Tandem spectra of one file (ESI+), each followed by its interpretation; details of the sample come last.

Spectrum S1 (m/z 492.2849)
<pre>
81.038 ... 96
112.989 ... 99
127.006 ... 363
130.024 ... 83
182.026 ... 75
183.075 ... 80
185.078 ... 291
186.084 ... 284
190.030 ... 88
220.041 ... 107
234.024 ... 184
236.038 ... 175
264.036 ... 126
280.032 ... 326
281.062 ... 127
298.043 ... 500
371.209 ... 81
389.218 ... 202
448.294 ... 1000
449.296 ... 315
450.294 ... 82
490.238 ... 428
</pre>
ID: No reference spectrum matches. Formula: undetermined. Mass differences fit CO2 to 448.294. RT 247 s.

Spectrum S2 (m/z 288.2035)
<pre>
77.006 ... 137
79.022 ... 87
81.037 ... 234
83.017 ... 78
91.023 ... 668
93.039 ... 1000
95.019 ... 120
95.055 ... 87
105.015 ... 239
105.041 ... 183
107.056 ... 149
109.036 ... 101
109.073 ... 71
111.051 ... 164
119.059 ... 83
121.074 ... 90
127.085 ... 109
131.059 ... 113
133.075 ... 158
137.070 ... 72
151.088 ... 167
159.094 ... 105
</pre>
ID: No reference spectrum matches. Formula: undetermined. RT 247 s.

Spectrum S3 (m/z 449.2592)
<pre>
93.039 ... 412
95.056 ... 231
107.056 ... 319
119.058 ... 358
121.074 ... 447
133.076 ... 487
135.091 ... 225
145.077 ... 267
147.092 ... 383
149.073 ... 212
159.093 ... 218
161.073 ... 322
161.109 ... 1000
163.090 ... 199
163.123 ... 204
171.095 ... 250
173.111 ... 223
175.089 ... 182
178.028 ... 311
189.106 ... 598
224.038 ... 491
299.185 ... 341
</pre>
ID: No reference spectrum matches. Formula: undetermined. By mass alone: 163.123 C10H15N2+, 147.092 C9H11N2+, 133.076 C8H9N2+. RT 252 s.

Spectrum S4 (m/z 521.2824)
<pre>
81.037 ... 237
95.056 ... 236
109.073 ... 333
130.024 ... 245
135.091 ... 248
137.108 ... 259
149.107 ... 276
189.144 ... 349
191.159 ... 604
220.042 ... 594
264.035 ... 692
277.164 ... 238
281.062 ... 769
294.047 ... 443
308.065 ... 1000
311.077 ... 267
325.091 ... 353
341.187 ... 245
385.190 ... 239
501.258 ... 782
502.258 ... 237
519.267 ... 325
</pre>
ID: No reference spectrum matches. Formula: undetermined. By mass alone: 149.107 C9H13N2+, 137.108 C8H13N2+. RT 253 s.

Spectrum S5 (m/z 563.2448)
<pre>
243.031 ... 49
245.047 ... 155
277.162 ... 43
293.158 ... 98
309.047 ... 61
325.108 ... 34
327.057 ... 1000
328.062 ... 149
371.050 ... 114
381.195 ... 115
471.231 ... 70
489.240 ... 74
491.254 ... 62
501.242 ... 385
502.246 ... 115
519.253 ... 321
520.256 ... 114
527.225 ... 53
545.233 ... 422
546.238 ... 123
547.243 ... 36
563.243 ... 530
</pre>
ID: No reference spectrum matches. Ranked ion formulas (unconfirmed): C28H39N2O8S+ (score 0.10, explains 82%). Mass differences fit H2O to 545.233, CO2 to 519.253. RT 253 s.

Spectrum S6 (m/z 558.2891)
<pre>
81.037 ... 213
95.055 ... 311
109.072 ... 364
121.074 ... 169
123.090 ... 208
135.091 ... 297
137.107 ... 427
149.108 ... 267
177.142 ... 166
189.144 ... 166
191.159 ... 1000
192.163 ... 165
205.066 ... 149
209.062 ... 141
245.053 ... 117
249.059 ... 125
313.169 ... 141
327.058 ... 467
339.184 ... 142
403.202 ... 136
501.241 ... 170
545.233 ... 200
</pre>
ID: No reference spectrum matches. Formula: undetermined. By mass alone: 137.107 C8H13N2+. RT 254 s.

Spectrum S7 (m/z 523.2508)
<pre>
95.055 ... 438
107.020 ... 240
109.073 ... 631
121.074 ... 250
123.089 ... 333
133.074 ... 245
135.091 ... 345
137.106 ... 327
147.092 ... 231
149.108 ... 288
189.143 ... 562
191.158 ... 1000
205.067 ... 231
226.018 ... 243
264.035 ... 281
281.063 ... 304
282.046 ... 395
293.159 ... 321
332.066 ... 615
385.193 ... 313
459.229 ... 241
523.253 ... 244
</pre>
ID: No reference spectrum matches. Formula: undetermined. By mass alone: 147.092 C9H11N2+. RT 254 s.

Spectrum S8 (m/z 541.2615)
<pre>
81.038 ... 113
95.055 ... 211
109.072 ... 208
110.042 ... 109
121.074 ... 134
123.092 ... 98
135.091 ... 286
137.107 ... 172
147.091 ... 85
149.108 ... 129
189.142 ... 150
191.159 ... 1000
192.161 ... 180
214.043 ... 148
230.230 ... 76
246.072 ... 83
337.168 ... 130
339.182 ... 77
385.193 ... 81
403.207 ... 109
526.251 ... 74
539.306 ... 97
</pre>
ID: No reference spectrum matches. Formula: undetermined. By mass alone: 147.091 C9H11N2+, 137.107 C8H13N2+, 123.092 C7H11N2+. RT 254 s.

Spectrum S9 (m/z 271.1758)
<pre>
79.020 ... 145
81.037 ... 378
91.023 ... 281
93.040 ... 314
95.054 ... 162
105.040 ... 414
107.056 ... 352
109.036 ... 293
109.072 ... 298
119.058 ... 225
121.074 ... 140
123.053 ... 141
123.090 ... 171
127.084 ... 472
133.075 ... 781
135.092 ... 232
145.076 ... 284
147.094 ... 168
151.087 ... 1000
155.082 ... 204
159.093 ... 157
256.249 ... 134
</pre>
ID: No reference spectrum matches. Formula: undetermined. By mass alone: 151.087 C8H11N2O+. RT 256 s.

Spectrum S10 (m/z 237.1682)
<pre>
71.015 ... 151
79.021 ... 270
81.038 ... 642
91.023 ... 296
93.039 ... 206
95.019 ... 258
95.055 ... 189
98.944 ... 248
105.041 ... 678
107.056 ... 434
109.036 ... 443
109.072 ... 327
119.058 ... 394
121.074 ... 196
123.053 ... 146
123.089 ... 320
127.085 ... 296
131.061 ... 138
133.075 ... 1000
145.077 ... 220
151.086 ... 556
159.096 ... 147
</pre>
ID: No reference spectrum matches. Formula: undetermined. By mass alone: 133.075 C8H9N2+. RT 256 s.

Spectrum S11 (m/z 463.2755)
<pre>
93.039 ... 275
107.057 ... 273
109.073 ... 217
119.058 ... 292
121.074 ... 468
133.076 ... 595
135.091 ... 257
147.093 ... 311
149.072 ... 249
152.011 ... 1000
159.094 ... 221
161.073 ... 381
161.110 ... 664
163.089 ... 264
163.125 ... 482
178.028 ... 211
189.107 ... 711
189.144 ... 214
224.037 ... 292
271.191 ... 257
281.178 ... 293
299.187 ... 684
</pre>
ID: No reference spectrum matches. Formula: undetermined. By mass alone: 133.076 C8H9N2+. RT 259 s.

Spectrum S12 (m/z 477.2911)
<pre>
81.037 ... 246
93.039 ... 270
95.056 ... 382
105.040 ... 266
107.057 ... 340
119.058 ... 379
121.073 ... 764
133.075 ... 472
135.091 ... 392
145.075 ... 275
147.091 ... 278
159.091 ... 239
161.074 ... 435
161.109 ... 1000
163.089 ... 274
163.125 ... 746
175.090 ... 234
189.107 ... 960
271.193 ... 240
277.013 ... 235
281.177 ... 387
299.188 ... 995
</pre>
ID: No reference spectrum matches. Formula: undetermined. By mass alone: 159.091 C10H11N2+, 147.091 C9H11N2+. Often a marker: 159.091 (tryptophan immonium); isomers are possible. RT 265 s.

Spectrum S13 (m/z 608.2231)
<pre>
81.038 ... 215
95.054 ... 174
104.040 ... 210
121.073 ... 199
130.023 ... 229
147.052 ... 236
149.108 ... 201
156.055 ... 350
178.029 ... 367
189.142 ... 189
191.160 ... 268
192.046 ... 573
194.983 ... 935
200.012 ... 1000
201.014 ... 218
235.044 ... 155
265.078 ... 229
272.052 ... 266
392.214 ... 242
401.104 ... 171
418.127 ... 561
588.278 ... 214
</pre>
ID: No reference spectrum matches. Formula: undetermined. RT 267 s.

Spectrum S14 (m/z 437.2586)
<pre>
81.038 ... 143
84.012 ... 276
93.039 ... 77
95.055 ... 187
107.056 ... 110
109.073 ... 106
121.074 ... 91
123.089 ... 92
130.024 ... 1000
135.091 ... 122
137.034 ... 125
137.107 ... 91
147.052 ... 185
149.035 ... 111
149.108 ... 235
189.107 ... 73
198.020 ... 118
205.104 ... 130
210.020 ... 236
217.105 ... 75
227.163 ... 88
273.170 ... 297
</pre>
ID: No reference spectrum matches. Formula: undetermined. By mass alone: 137.107 C8H13N2+. RT 268 s.

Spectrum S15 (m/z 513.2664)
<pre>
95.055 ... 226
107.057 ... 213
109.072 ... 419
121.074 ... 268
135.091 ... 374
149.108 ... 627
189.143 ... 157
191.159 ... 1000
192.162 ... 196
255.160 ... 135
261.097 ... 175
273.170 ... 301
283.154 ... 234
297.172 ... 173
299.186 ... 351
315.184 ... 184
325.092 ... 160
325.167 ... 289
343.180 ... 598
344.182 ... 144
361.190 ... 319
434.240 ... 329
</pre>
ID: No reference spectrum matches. Formula: undetermined. RT 268 s.

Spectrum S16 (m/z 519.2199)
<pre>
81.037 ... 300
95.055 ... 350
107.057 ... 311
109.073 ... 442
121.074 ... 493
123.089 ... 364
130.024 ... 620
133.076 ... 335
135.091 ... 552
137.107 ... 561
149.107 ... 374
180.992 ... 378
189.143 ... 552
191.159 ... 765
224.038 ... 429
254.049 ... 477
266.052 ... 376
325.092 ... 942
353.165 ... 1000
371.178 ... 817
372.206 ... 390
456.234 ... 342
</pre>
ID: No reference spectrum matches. Formula: undetermined. By mass alone: 149.107 C9H13N2+, 137.107 C8H13N2+, 133.076 C8H9N2+. RT 270 s.

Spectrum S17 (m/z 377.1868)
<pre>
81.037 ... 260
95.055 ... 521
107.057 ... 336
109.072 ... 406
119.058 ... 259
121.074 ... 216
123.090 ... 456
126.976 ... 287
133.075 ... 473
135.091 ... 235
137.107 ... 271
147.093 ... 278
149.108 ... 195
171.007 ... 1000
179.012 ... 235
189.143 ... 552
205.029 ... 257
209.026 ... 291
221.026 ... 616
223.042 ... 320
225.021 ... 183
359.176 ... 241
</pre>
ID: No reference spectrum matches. Formula: undetermined. Mass differences fit H2O to 359.176. By mass alone: 137.107 C8H13N2+. RT 271 s.

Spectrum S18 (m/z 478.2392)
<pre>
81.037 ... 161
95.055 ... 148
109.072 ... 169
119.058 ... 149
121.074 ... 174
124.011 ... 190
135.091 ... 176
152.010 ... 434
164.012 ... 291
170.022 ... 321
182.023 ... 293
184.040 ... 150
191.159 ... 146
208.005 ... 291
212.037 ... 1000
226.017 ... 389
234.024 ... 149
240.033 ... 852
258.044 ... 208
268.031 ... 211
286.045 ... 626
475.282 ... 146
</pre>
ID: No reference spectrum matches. Formula: undetermined. RT 271 s.

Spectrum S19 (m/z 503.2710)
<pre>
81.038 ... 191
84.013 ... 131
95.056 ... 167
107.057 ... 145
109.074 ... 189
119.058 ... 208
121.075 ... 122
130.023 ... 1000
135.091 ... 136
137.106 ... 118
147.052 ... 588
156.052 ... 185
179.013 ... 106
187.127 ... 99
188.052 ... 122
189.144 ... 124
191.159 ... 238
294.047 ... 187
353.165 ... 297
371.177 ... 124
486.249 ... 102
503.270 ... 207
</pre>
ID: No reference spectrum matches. Formula: undetermined. RT 272 s.

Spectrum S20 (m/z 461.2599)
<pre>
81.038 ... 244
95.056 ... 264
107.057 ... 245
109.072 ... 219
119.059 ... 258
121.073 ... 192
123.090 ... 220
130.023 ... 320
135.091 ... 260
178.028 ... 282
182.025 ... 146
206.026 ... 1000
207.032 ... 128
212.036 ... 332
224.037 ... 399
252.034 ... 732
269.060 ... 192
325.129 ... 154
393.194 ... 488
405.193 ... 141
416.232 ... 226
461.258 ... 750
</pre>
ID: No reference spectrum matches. Formula: undetermined. RT 274 s.

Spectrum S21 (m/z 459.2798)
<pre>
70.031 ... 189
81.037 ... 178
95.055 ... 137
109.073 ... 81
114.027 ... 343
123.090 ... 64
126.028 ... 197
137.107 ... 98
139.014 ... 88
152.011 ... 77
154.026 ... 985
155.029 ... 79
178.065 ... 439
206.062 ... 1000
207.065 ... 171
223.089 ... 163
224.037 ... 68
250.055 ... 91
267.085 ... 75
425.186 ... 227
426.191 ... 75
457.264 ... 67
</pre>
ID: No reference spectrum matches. Formula: undetermined. By mass alone: 139.014 C5H3N2O3+, 137.107 C8H13N2+. RT 278 s.

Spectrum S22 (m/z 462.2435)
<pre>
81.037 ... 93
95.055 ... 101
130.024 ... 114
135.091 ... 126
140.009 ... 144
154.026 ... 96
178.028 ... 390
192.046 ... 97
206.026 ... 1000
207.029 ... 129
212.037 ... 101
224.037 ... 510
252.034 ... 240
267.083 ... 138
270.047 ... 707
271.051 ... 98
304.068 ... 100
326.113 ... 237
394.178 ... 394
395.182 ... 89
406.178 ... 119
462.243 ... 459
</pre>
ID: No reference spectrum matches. Formula: undetermined. Mass differences fit C4H8 to 406.178, C5H8 to 394.178. RT 281 s.

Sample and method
Source: Chroogomphus tometosus
Acquired on: impact HD
Study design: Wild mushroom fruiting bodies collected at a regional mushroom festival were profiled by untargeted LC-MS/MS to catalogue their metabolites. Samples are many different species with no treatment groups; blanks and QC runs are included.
Material: mushroom fruiting body tissue
Setting: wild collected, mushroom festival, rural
Extract: methanol
Data set: Mount Pisgah Mushrooms 2019 Samples
